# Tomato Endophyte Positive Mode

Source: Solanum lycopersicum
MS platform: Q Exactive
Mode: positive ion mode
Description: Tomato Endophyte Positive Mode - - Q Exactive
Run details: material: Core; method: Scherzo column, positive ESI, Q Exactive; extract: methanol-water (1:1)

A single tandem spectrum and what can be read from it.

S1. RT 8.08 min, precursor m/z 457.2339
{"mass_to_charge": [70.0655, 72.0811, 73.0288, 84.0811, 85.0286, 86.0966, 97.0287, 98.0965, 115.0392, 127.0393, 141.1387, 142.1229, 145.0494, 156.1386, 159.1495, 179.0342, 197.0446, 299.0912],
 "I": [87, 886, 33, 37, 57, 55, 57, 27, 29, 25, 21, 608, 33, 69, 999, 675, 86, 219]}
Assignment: Formula candidates: C25H33N2O6+, score 0.66. Assuming C25H33N2O6+: fragments: 299.0912 C17H15O5+, 197.0446 C9H9O5+, 179.0342 C9H7O4+, 159.1495 C8H19N2O+, 156.1386 C9H18NO+, 142.1229 C8H16NO+, 97.0287 C5H5O2+, 86.0966 C5H12N+, 85.0286 C4H5O2+, 72.0811 C4H10N+, 70.0655 C4H8N+.
